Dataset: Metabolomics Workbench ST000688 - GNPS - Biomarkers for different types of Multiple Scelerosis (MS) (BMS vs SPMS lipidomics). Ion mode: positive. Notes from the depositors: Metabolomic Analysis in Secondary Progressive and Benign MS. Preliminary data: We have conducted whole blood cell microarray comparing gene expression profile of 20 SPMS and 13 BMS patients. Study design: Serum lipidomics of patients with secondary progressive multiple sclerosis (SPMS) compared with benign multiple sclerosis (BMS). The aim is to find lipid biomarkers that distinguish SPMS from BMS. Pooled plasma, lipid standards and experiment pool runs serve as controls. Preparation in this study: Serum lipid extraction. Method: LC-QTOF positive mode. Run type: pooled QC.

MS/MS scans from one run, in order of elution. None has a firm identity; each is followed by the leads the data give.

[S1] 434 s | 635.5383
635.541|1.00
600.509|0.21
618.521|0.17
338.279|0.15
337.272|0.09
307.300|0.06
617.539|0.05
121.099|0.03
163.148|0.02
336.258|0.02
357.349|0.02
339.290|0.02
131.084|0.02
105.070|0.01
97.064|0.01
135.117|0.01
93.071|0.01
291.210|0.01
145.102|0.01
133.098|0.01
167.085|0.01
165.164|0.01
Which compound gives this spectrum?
By mass alone: 163.148 C12H19+, 135.117 C10H15+, 105.070 C8H9+, 93.071 C7H9+.

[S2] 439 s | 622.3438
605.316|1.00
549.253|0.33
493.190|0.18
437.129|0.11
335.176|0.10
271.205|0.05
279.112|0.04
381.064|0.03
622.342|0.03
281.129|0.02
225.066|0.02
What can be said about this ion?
Neutral losses: NH3 to 605.316. Peaks explained: 605.316 C33H51O6P2+, 549.253 C29H43O6P2+. [M+NH4]+ of C33H50O6P2, probably Bis (2,4-di-tert-butylphenyl) pentaerythritol diphosphite, CC(C)(C)c1ccc(OP2OCC3(CO2)COP(Oc2ccc(C(C)(C)C)cc2C(C)(C)C)OC3)c(C(C)(C)C)c1. (p = 0.71).
Ranked candidates for C33H50O6P2 [M+NH4]+: Bis (2,4-di-tert-butylphenyl) pentaerythritol diphosphite, CC(C)(C)c1ccc(OP2OCC3(CO2)COP(Oc2ccc(C(C)(C)C)cc2C(C)(C)C)OC3)c(C(C)(C)C)c1: 71% | other: 29%

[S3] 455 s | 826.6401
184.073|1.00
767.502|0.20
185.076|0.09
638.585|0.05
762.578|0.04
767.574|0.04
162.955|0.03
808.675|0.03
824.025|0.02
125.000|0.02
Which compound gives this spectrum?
Ion C47H89NO8P+, likely [M+H]+ of C47H88NO8P; structure open. This scan alone may not settle the call. (p = 0.82)
